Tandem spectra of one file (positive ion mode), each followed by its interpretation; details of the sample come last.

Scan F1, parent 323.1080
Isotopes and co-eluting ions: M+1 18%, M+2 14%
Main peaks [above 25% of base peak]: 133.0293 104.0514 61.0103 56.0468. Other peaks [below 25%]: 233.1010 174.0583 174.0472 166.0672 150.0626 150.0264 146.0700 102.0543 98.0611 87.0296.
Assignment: [M+H]+ of C12H22N2O4S2; probably CSCCC(NC(=O)C(CCSC)NC(C)=O)C(=O)O or a near isomer. Class: Carboxylic acids and derivatives. (p = 0.75). RT = 191 s.
Peak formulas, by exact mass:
  m/z 133.0293 C8H5O2+
  m/z 104.0514 C4H10NS+
  m/z 102.0543 C4H8NO2+
  m/z 98.0611 C5H8NO+
  m/z 61.0103 C2H5S+
Chance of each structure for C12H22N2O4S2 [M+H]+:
  75% CSCCC(NC(=O)C(CCSC)NC(C)=O)C(=O)O
  25% something else

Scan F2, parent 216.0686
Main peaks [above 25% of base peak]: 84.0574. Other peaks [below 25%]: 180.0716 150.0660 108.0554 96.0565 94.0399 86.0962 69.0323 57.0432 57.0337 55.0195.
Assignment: Ion formula probably C9H14NO3S+. Another ion of the same compound would help confirm this. (p = 0.90). RT = 192 s.
Peak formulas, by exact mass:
  m/z 69.0323 C4H5O+
  m/z 57.0337 C3H5O+

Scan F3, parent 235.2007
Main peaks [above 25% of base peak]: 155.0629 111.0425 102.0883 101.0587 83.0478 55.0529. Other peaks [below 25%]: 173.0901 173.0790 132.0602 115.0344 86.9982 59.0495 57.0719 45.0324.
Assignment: Low-mass fragments fit 59.0495 C3H7O+, 55.0529 C4H7+, 45.0324 C2H5O+. The spectrum may be mixed. RT = 192 s

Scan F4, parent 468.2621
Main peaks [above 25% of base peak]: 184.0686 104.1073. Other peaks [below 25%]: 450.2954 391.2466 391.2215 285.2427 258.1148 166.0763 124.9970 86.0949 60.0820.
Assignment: Low-mass fragments fit 104.1073 C5H14NO+, 86.0949 C5H12N+. Often a marker: 104.1073 (choline); isomers are possible. RT = 192 s

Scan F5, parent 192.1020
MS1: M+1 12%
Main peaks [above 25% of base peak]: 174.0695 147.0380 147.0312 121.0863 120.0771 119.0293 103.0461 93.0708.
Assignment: Ion formula probably C11H14NO2+. A better scan would help confirm this. Much of the strong signal is not assigned to this ion. RT = 192 s

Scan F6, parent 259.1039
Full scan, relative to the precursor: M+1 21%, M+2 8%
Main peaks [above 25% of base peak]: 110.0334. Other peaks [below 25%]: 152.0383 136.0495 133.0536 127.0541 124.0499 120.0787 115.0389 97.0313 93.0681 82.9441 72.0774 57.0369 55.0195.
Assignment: Likely formula C9H14N4O5 ([M+H]+, ion C9H15N4O5+). (p = 0.85). RT = 193 s.
Peak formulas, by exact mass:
  m/z 136.0495 C6H6N3O+
  m/z 124.0499 C5H6N3O+
  m/z 115.0389 C5H7O3+
  m/z 110.0334 C4H4N3O+
Chance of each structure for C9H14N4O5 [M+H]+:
  33% Acadesine, NC(=O)c1ncn(C2OC(CO)C(O)C2O)c1N
  67% something else

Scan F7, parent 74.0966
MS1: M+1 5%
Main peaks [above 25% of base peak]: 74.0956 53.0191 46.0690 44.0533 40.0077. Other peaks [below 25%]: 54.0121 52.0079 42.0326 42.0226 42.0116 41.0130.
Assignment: Ion formula probably C4H12N+. Much of the strong signal is not assigned to this ion. RT = 193 s

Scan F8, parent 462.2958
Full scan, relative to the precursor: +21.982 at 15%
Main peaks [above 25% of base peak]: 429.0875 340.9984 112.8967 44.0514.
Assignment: Composition C23H45NO6P+; not identified further. Another ion of the same compound would help confirm this. Much of the strong signal is not assigned to this ion. RT = 193 s

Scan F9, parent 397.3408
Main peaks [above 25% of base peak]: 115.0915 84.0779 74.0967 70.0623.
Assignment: Ion formula probably C23H45N2O3+. RT = 194 s

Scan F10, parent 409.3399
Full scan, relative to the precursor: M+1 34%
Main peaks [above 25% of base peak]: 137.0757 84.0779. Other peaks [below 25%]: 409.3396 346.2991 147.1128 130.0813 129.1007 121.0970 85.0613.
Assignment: Ion formula probably C24H45N2O3+. RT = 194 s

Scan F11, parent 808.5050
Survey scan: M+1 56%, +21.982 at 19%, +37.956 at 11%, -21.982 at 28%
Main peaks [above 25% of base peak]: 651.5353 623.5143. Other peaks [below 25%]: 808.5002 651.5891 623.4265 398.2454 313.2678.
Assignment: A weak lead: PS 36:3, C42H76NO10P, [M+Na]+. Another ion of the same compound would help confirm this. (p = 0.62). RT = 194 s

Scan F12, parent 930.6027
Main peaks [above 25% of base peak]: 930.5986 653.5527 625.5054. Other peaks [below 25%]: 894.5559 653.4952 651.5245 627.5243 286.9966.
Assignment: A weak lead: PI 40:5, C49H85O13P, [M+NH4]+. (p = 0.58) The spectrum may be mixed. RT = 195 s.
Peak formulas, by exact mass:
  m/z 930.5986 C49H89NO13P+ precursor
  m/z 653.5527 C43H73O4+
  m/z 653.4952 C38H69O8+

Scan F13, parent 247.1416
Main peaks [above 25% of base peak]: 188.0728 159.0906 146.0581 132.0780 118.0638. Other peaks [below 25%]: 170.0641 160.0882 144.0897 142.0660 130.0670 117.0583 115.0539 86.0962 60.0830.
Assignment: Composition C14H19N2O2+; not identified further. A better scan would help confirm this. Much of the strong signal is not assigned to this ion. The spectrum may be mixed. RT = 195 s

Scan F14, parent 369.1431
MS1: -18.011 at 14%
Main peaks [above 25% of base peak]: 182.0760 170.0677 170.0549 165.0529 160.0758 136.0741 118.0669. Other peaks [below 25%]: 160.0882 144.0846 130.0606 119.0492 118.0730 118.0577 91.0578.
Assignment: Likely formula C20H20N2O5 ([M+H]+, ion C20H21N2O5+). Class: Carboxylic acids and derivatives. (p = 0.81). RT = 195 s.
Peak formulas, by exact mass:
  m/z 165.0529 C9H9O3+
  m/z 160.0758 C10H10NO+
  m/z 136.0741 C8H10NO+
  m/z 119.0492 C8H7O+
Chance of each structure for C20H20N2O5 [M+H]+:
  26% O=C(O)C(Cc1ccc(O)cc1)NC(Cc1c[nH]c2ccccc12)C(=O)O
  4% O=C(NC(Cc1ccc(O)cc1)C(=O)O)C(O)Cc1c[nH]c2ccccc12 (in silico)
  70% something else

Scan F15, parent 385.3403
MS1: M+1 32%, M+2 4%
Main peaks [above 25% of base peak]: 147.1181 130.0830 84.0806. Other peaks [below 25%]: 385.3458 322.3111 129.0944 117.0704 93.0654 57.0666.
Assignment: Likely formula C22H44N2O3 ([M+H]+, ion C22H45N2O3+). Class: Carboxylic acids and derivatives. (p = 0.94). RT = 195 s.
Peak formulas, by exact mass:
  m/z 385.3458 C22H45N2O3+ precursor
  m/z 322.3111 C21H40NO+ (CH5NO2 lost)
  m/z 117.0704 C9H9+
  m/z 93.0654 C2H9N2O2+
  m/z 84.0806 C5H10N+
Chance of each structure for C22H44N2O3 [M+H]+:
  18% 2-amino-6-(hexadecanoylamino)hexanoic acid, CCCCCCCCCCCCCCCC(=O)NCCCCC(N)C(=O)O
  12% Lys-C16:0, CCCCCCCCCCCCCCCC(=O)NC(CCCCN)C(=O)O
  70% something else

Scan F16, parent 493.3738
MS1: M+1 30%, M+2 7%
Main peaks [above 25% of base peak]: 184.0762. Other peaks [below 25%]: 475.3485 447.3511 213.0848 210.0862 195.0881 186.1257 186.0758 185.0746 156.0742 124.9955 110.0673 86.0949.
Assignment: Ion formula probably C25H54N2O5P+. RT = 195 s

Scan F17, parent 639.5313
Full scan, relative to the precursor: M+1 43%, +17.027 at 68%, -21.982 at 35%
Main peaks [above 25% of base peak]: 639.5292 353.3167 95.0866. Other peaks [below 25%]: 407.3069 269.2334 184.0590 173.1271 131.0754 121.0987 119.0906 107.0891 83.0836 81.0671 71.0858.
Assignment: Low-mass fragments fit 95.0866 C7H11+, 71.0858 C5H11+. RT = 195 s

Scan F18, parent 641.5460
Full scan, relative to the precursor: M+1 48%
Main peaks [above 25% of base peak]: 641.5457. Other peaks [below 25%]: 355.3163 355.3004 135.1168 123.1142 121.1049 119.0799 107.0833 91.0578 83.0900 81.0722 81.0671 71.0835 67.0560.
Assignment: Low-mass fragments fit 135.1168 C10H15+, 119.0799 C4H11N2O2+. RT = 196 s

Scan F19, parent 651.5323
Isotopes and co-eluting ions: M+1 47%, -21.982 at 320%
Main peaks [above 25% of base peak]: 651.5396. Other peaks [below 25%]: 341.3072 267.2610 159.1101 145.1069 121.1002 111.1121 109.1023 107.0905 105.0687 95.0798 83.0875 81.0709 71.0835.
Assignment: Ion formula probably C43H71O4+. A better scan would help confirm this. RT = 196 s

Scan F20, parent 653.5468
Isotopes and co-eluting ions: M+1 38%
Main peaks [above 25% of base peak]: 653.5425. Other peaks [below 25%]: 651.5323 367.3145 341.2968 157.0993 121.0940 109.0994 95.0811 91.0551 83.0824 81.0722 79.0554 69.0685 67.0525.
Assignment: Low-mass fragments fit 91.0551 C7H7+, 79.0554 C6H7+, 69.0685 C5H9+. Often a marker: 91.0551 (benzyl or tropylium); isomers are possible. RT = 196 s

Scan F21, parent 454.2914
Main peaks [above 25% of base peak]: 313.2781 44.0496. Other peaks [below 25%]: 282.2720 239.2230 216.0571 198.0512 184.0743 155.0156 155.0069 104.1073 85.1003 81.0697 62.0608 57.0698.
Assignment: Composition C21H45NO7P+; not identified further. Much of the strong signal is not assigned to this ion. RT = 196 s

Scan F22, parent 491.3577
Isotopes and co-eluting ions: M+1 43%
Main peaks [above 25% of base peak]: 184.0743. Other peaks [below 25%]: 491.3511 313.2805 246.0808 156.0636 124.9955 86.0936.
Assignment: Ion formula probably C25H52N2O5P+. (p = 0.61). RT = 196 s

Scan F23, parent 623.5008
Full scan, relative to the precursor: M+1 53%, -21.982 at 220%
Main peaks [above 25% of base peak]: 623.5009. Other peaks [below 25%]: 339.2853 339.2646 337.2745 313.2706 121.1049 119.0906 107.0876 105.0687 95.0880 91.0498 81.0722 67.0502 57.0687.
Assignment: Ion formula probably C41H67O4+. A better scan would help confirm this. RT = 196 s

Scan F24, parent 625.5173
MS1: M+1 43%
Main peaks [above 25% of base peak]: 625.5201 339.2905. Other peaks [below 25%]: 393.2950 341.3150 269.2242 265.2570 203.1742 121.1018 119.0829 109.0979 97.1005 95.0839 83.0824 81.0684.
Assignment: Ion formula probably C41H69O4+. A better scan would help confirm this. (p = 0.69). RT = 196 s.
Peak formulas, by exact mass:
  m/z 625.5201 C41H69O4+ precursor
  m/z 339.2905 C21H39O3+
  m/z 269.2242 C20H29+
  m/z 121.1018 C9H13+
  m/z 97.1005 C7H13+
  m/z 95.0839 C7H11+
  m/z 81.0684 C6H9+

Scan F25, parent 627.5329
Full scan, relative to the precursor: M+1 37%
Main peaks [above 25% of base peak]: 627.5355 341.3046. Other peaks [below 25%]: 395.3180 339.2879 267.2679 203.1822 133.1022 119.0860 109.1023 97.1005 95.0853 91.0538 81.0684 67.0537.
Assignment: Formula candidates: C41H71O4+, score 0.66. Top candidate: [M+H]+ of C41H70O4. Assuming C41H71O4+: assigned ions: 395.3180 C24H43O4+, 341.3046 C21H41O3+, 339.2879 C21H39O3+, 267.2679 C18H35O+, 133.1022 C10H13+, 119.0860 C9H11+, 109.1023 C8H13+, 97.1005 C7H13+, 95.0853 C7H11+, 91.0538 C7H7+, 81.0684 C6H9+, 67.0537 C5H7+. RT = 196 s

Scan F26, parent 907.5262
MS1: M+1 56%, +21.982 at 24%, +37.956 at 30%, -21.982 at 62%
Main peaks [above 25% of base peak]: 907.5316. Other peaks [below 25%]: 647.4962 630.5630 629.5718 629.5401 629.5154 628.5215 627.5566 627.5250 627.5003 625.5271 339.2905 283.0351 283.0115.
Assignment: Composition C47H81NaO13P+; not identified further. Class: Glycerophospholipids. Another ion of the same compound would help confirm this. (p = 0.94). RT = 196 s.
Peak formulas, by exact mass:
  m/z 907.5316 C47H81NaO13P+ precursor
  m/z 339.2905 C21H39O3+

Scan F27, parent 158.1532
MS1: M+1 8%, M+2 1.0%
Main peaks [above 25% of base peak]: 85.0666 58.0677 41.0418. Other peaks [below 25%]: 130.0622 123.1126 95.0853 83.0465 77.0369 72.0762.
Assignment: Ion formula probably C9H20NO+. Much of the strong signal is not assigned to this ion. RT = 197 s

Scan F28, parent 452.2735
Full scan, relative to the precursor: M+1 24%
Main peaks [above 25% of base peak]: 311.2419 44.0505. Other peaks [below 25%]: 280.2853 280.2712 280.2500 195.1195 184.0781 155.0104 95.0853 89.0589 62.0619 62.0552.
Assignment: Ion formula probably C21H43NO7P+. A better scan would help confirm this. RT = 197 s

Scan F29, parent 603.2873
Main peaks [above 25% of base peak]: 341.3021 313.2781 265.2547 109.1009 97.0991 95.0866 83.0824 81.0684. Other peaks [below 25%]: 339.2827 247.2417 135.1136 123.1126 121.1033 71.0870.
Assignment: Low-mass fragments fit 109.1009 C8H13+, 95.0866 C7H11+. The spectrum may be mixed. RT = 197 s

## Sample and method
Organism or sample type: Homo sapiens
Mass spectrometer: ABI Sciex 6600 TripleTOF
Genotype: wild type
Strain: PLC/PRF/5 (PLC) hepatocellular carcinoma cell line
Material: Cultured cells
Sample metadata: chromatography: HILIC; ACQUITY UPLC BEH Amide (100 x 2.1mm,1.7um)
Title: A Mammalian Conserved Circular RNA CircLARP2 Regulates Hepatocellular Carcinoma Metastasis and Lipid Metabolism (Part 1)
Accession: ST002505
